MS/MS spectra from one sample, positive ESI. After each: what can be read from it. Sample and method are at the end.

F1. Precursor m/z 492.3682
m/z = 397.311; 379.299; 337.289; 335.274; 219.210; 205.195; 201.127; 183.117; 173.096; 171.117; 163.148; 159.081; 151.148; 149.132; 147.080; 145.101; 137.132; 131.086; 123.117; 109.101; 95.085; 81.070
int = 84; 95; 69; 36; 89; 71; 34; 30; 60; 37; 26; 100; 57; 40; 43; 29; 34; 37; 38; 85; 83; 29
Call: [M+NH4]+ of C29H46O5; a weak lead is CCC1(C)CCCC2(C)C1CCC1(C)C2CC(OC(C)=O)C23CC(O)C2C(C(C)=O)C(O)CC13 or something close to it. Estimated probability 0.50. Retention 403 s.
Peak formulas, by exact mass: 81.070 C6H9+ | 95.085 C7H11+ | 109.101 C8H13+ | 131.086 C10H11+ | 137.132 C10H17+ | 145.101 C11H13+ | 147.080 C10H11O+ | 149.132 C11H17+ | 151.148 C11H19+ | 159.081 C11H11O+ | 163.148 C12H19+ | 171.117 C13H15+ | 173.096 C12H13O+ | 183.117 C14H15+ | 201.127 C14H17O+ | 205.195 C15H25+ | 219.210 C16H27+ | 379.299 C27H39O+ (C2H11NO4 lost) | 397.311 C27H41O2+ (C2H9NO3 lost)

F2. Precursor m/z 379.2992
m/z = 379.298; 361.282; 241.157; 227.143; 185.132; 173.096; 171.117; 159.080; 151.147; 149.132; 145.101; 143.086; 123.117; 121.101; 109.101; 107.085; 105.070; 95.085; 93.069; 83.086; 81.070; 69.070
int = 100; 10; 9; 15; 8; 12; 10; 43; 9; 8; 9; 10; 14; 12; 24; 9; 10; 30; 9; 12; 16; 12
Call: Tentative composition C27H39O+. Estimated probability 0.79. Retention 404 s.
Peak formulas, by exact mass: 69.070 C5H9+ | 81.070 C6H9+ | 83.086 C6H11+ | 93.069 C7H9+ | 95.085 C7H11+ | 105.070 C8H9+ | 107.085 C8H11+ | 109.101 C8H13+ | 143.086 C11H11+ | 145.101 C11H13+ | 149.132 C11H17+ | 151.147 C11H19+ | 159.080 C11H11O+ | 171.117 C13H15+ | 173.096 C12H13O+ | 185.132 C14H17+ (C13H22O lost) | 227.143 C16H19O+ (C11H20 lost) | 379.298 C27H39O+ (precursor)

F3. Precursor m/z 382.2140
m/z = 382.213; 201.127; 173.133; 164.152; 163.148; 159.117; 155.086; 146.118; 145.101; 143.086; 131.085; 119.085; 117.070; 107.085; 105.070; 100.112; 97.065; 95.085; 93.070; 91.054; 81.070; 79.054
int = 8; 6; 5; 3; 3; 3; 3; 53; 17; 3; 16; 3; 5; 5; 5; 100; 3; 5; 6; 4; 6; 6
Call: Ranked ion formulas (unconfirmed): C20H33NO4P+, score 0.70; C21H33ClNO3+, score 0.11. If C20H33NO4P+: fragment formulas: 201.127 C14H17O+, 173.133 C13H17+, 145.101 C11H13+, 131.085 C10H11+, 117.070 C9H9+, 107.085 C8H11+, 105.070 C8H9+, 100.112 C6H14N+, 95.085 C7H11+, 93.070 C7H9+, 91.054 C7H7+, 81.070 C6H9+, 79.054 C6H7+. Retention 405 s.

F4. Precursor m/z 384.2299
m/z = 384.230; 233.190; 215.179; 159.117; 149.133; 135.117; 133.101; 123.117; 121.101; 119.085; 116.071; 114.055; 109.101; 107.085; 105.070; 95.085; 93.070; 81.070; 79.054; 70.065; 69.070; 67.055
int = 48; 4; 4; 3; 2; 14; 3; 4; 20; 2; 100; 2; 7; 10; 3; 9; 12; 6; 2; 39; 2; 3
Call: A weak lead: NAE 20:5, C22H35NO2, [M+K]+. This ion alone may not settle the call. Estimated probability 0.52. Retention 410 s.
Peak formulas, by exact mass: 70.065 C4H8N+ | 81.070 C6H9+ | 93.070 C7H9+ | 95.085 C7H11+ | 107.085 C8H11+ | 109.101 C8H13+ | 116.071 C5H10NO2+ | 215.179 C16H23+ (C6H12KNO2 lost) | 233.190 C16H25O+ (C6H10KNO lost) | 384.230 C22H35KNO2+ (precursor)

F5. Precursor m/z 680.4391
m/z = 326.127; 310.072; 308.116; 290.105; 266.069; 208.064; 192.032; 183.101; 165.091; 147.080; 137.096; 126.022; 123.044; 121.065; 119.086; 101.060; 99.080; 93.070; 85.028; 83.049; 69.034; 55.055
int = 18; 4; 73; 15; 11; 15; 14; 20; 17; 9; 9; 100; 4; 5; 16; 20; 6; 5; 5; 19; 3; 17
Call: [M+H]+ of C34H65NO10S; a weak lead is Carteriosulfonic acid C, CCCCCC=CC(O)CCCCCCCCCCCCCC(=O)OC(C)CC(O)C(O)CC(O)CCC(=O)NCCS(=O)(=O)O or something close to it. Estimated probability 0.51. Retention 411 s.
Peak formulas, by exact mass: 55.055 C4H7+ | 83.049 C5H7O+ | 85.028 C4H5O2+ | 93.070 C7H9+ | 99.080 C6H11O+ | 101.060 C5H9O2+ | 119.086 C9H11+ | 121.065 C8H9O+ | 126.022 C2H8NO3S+ | 137.096 C9H13O+ | 147.080 C10H11O+ | 165.091 C10H13O2+ | 183.101 C10H15O3+ | 192.032 C6H10NO4S+ | 208.064 C7H14NO4S+ | 266.069 C9H16NO6S+ | 290.105 C12H20NO5S+ | 308.116 C12H22NO6S+ | 326.127 C12H24NO7S+
Structure candidates for C34H65NO10S [M+H]+, most likely first: Carteriosulfonic acid C, CCCCCC=CC(O)CCCCCCCCCCCCCC(=O)OC(C)CC(O)C(O)CC(O)CCC(=O)NCCS(=O)(=O)O (32%) | not listed (68%)

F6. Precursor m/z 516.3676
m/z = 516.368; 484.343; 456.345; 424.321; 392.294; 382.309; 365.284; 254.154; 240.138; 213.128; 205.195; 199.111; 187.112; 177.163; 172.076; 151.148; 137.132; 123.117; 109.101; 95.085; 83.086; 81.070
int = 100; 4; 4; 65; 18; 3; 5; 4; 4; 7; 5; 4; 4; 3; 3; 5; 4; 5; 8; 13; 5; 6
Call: Ion C31H50NO5+, likely [M+H]+ of C31H49NO5; structure open. Estimated probability 0.89. Retention 411 s.
Peak formulas, by exact mass: 81.070 C6H9+ | 83.086 C6H11+ | 95.085 C7H11+ | 109.101 C8H13+ | 137.132 C10H17+ | 151.148 C11H19+ | 172.076 C11H10NO+ | 177.163 C13H21+ | 187.112 C13H15O+ | 199.111 C14H15O+ | 205.195 C15H25+ | 213.128 C15H17O+ | 240.138 C16H18NO+ | 254.154 C17H20NO+ | 365.284 C26H37O+ (C5H13NO4 lost) | 382.309 C26H40NO+ (C5H10O4 lost) | 424.321 C28H42NO2+ (C3H8O3 lost) | 484.343 C30H46NO4+ (CH4O lost) | 516.368 C31H50NO5+ (precursor)

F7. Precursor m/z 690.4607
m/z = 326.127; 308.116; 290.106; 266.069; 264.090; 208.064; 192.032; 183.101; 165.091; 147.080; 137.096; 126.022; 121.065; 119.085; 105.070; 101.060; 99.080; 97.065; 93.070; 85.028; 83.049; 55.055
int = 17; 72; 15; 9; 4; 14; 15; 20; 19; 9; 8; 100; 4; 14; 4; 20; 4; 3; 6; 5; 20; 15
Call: Ranked ion formulas (unconfirmed): C36H68NO9S+, score 0.75. If C36H68NO9S+: peaks explained: 326.127 C12H24NO7S+, 308.116 C12H22NO6S+, 290.106 C12H20NO5S+, 266.069 C9H16NO6S+, 208.064 C7H14NO4S+, 192.032 C6H10NO4S+, 183.101 C10H15O3+, 165.091 C10H13O2+, 147.080 C10H11O+, 137.096 C9H13O+, 126.022 C2H8NO3S+, 119.085 C9H11+, 101.060 C5H9O2+, 93.070 C7H9+, 85.028 C4H5O2+, 83.049 C5H7O+, 55.055 C4H7+. Retention 412 s.

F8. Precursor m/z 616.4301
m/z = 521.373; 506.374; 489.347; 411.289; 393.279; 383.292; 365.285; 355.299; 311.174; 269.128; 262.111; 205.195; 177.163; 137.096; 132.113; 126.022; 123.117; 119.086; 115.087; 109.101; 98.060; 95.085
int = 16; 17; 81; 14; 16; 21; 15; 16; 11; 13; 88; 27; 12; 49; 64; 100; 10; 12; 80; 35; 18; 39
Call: Low-mass fragments fit 137.096 C9H13O+, 132.113 C5H14N3O+, 119.086 C9H11+, 115.087 C5H11N2O+, 109.101 C8H13+, 98.060 C5H8NO+, 95.085 C7H11+. Retention 413 s.

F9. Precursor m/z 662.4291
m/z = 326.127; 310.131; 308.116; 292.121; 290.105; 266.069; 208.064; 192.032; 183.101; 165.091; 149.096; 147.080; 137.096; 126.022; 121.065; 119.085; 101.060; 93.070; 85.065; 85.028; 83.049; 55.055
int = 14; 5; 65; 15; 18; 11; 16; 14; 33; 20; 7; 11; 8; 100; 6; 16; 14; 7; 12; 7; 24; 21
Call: Tentative composition C34H64NO9S+. Estimated probability 0.71. Retention 413 s.
Peak formulas, by exact mass: 55.055 C4H7+ | 83.049 C5H7O+ | 85.028 C4H5O2+ | 85.065 C5H9O+ | 93.070 C7H9+ | 101.060 C5H9O2+ | 119.085 C9H11+ | 121.065 C8H9O+ | 126.022 C2H8NO3S+ | 137.096 C9H13O+ | 147.080 C10H11O+ | 149.096 C10H13O+ | 165.091 C10H13O2+ | 183.101 C10H15O3+ | 192.032 C6H10NO4S+ | 208.064 C7H14NO4S+ | 266.069 C9H16NO6S+ | 290.105 C12H20NO5S+ | 292.121 C12H22NO5S+ | 308.116 C12H22NO6S+ | 310.131 C12H24NO6S+ | 326.127 C12H24NO7S+

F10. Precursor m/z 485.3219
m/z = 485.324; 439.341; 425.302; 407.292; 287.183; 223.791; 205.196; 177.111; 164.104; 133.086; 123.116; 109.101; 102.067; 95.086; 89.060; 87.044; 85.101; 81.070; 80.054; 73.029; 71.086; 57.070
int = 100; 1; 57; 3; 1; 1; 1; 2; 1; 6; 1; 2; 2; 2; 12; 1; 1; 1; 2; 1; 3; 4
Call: A weak lead: LPG O-17:0, C23H49O8P, [M+H]+. This scan alone may not settle the call. Estimated probability 0.56. Retention 414 s.
Peak formulas, by exact mass: 57.070 C4H9+ | 71.086 C5H11+ | 89.060 C4H9O2+ | 407.292 C21H44O5P+ (C2H6O3 lost) | 425.302 C21H46O6P+ (C2H4O2 lost) | 485.324 C23H50O8P+ (precursor)

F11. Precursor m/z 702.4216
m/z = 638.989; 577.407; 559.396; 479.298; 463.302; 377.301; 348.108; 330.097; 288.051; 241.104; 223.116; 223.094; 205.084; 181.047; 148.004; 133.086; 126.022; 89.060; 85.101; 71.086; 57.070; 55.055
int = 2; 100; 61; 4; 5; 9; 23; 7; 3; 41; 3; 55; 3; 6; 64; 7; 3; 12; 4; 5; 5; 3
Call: [M+Na]+ of C34H65NO10S; a weak lead is Carteriosulfonic acid C, CCCCCC=CC(O)CCCCCCCCCCCCCC(=O)OC(C)CC(O)C(O)CC(O)CCC(=O)NCCS(=O)(=O)O or something close to it. This ion alone may not settle the call. Estimated probability 0.50. Retention 415 s.
Peak formulas, by exact mass: 57.070 C4H9+ | 71.086 C5H11+ | 85.101 C6H13+ | 181.047 C7H10NaO4+ | 223.094 C10H16NaO4+ | 463.302 C25H44NaO6+ | 479.298 C25H44NaO7+ | 577.407 C32H58NaO7+ (C2H7NO3S lost)

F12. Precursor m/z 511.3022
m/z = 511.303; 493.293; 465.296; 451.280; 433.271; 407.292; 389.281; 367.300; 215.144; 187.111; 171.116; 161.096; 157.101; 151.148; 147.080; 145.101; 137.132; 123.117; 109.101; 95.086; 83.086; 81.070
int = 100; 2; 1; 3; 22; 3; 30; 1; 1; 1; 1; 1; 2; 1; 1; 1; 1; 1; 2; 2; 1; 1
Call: Tentative composition C29H44NaO6+. This ion alone may not settle the call. Estimated probability 0.84. Retention 415 s.
Peak formulas, by exact mass: 81.070 C6H9+ | 95.086 C7H11+ | 109.101 C8H13+ | 145.101 C11H13+ | 157.101 C12H13+ | 367.300 C26H39O+ (C3H5NaO5 lost) | 389.281 C26H38NaO+ (C3H6O5 lost) | 407.292 C26H40NaO2+ (C3H4O4 lost) | 433.271 C27H38NaO3+ (C2H6O3 lost) | 493.293 C29H42NaO5+ (H2O lost) | 511.303 C29H44NaO6+ (precursor)

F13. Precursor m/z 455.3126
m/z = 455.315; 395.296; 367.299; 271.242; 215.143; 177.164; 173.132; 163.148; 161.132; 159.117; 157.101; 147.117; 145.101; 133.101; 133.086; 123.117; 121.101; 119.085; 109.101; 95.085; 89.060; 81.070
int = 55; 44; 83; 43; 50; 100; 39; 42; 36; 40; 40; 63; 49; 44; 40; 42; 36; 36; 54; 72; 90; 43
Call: Tentative composition C27H44NaO4+. This scan alone may not settle the call. Estimated probability 0.83. Retention 416 s.
Peak formulas, by exact mass: 81.070 C6H9+ | 95.085 C7H11+ | 109.101 C8H13+ | 119.085 C9H11+ | 145.101 C11H13+ | 147.117 C11H15+ | 157.101 C12H13+ | 159.117 C12H15+ | 161.132 C12H17+ | 163.148 C12H19+ | 173.132 C13H17+ | 177.164 C13H21+ | 215.143 C15H19O+ | 271.242 C20H31+ (C7H13NaO4 lost) | 367.299 C26H39O+ (CH5NaO3 lost) | 455.315 C27H44NaO4+ (precursor)

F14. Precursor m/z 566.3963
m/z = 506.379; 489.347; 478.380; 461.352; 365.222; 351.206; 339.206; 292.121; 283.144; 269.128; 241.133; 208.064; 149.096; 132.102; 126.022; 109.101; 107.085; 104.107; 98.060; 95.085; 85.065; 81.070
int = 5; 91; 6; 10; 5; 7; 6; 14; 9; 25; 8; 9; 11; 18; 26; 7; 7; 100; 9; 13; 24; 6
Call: Low-mass fragments fit 149.096 C10H13O+, 132.102 C6H14NO2+, 109.101 C8H13+, 107.085 C8H11+, 104.107 C5H14NO+, 98.060 C5H8NO+, 95.085 C7H11+, 85.065 C5H9O+, 81.070 C6H9+. Ranked ion formulas (unconfirmed): C34H52N3O4+, score 0.19. Retention 417 s.

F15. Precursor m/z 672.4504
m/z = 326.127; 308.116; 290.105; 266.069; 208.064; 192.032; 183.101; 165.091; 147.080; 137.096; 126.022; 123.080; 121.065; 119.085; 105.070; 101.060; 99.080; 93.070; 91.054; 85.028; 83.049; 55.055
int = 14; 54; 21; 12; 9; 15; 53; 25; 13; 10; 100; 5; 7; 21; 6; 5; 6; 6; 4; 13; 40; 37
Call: Low-mass fragments fit 165.091 C10H13O2+, 137.096 C9H13O+, 121.065 C8H9O+, 119.085 C9H11+, 105.070 C8H9+, 99.080 C6H11O+, 93.070 C7H9+, 85.028 C4H5O2+, 83.049 C5H7O+. Retention 417 s.

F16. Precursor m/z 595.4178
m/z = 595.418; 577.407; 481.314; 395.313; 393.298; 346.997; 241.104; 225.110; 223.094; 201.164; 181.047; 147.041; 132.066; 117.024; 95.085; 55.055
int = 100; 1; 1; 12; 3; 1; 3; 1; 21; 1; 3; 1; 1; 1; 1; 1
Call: Ion C32H60NaO8+, likely [M+Na]+ of C32H60O8; structure open. Estimated probability 0.72. Retention 419 s.
Peak formulas, by exact mass: 181.047 C7H10NaO4+ | 223.094 C10H16NaO4+ | 225.110 C10H18NaO4+ | 241.104 C10H18NaO5+ | 393.298 C22H42NaO4+ | 395.313 C22H44NaO4+ | 595.418 C32H60NaO8+ (precursor)

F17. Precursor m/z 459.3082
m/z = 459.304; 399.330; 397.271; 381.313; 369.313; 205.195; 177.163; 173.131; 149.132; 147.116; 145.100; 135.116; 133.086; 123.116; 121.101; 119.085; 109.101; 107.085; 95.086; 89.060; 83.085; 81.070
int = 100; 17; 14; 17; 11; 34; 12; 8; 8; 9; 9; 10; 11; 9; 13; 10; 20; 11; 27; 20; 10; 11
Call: Low-mass fragments fit 109.101 C8H13+, 107.085 C8H11+, 95.086 C7H11+, 89.060 C4H9O2+, 83.085 C6H11+, 81.070 C6H9+. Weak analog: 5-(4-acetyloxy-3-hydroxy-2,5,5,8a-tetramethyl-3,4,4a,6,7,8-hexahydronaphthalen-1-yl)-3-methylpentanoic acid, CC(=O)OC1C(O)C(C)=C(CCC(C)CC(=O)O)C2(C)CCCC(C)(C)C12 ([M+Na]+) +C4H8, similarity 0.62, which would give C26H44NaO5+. Retention 421 s.

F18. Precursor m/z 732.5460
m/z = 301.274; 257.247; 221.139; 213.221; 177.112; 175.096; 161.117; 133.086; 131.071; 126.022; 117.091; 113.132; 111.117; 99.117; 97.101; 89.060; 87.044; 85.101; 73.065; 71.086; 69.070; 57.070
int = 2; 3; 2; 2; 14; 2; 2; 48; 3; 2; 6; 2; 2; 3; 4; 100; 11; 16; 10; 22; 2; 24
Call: [M+NH4]+ of C36H74O13; a weak lead is CCCCCCCCCCCCOCCOCCOCCOCCOCCOCCOCCOCCOCCOCCOCCOCCO or something close to it. Estimated probability 0.53. Retention 422 s.
Peak formulas, by exact mass: 57.070 C4H9+ | 71.086 C5H11+ | 73.065 C4H9O+ | 85.101 C6H13+ | 87.044 C4H7O2+ | 89.060 C4H9O2+ | 117.091 C6H13O2+ | 177.112 C8H17O4+
Structure candidates for C36H74O13 [M+NH4]+, most likely first: CCCCCCCCCCCCOCCOCCOCCOCCOCCOCCOCCOCCOCCOCCOCCOCCO (53%) | not listed (47%)

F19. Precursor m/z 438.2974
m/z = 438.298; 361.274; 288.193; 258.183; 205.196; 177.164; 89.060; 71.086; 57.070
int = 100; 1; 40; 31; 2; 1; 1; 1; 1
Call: Tentative composition C21H45NO6P+. This ion alone may not settle the call. Retention 423 s.

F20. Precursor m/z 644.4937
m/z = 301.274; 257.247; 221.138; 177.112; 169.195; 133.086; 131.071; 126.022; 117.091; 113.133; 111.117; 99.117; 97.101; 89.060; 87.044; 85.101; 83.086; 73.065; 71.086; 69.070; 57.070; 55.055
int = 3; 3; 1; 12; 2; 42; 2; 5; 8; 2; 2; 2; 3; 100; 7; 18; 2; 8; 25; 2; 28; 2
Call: [M+NH4]+ of C32H66O11; a weak lead is CCCCCCCCCCCCOCCOCCOCCOCCOCCOCCOCCOCCOCCOCCO or something close to it. Estimated probability 0.54. Retention 424 s.
Peak formulas, by exact mass: 57.070 C4H9+ | 71.086 C5H11+ | 73.065 C4H9O+ | 85.101 C6H13+ | 87.044 C4H7O2+ | 89.060 C4H9O2+ | 117.091 C6H13O2+ | 177.112 C8H17O4+
Structure candidates for C32H66O11 [M+NH4]+, most likely first: CCCCCCCCCCCCOCCOCCOCCOCCOCCOCCOCCOCCOCCOCCO (54%) | not listed (46%)

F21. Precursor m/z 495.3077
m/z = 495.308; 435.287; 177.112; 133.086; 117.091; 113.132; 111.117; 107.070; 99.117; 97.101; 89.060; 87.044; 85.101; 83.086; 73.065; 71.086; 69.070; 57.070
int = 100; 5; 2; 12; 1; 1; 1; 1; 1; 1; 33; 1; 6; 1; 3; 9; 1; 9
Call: Ion C24H48O8P+, likely [M+H]+ of C24H47O8P; structure open. This scan alone may not settle the call. Estimated probability 0.93. Retention 425 s.
Peak formulas, by exact mass: 57.070 C4H9+ | 71.086 C5H11+ | 73.065 C4H9O+ | 85.101 C6H13+ | 89.060 C4H9O2+ | 177.112 C8H17O4+ | 435.287 C22H44O6P+ (C2H4O2 lost) | 495.308 C24H48O8P+ (precursor)

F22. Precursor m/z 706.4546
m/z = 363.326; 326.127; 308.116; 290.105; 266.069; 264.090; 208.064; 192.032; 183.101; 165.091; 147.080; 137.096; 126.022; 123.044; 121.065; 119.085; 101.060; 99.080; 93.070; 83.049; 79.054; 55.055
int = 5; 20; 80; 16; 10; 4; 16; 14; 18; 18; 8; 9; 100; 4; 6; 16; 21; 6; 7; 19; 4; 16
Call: Ranked ion formulas (unconfirmed): C36H68NO10S+, score 0.54. If C36H68NO10S+: assigned ions: 363.326 C24H43O2+, 326.127 C12H24NO7S+, 308.116 C12H22NO6S+, 290.105 C12H20NO5S+, 266.069 C9H16NO6S+, 208.064 C7H14NO4S+, 192.032 C6H10NO4S+, 183.101 C10H15O3+, 165.091 C10H13O2+, 147.080 C10H11O+, 137.096 C9H13O+, 123.044 C7H7O2+, 121.065 C8H9O+, 119.085 C9H11+, 101.060 C5H9O2+, 99.080 C6H11O+, 93.070 C7H9+, 83.049 C5H7O+, 55.055 C4H7+. Retention 426 s.

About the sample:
Source given for the study: environmental samples
MS platform: Q Exactive
Method: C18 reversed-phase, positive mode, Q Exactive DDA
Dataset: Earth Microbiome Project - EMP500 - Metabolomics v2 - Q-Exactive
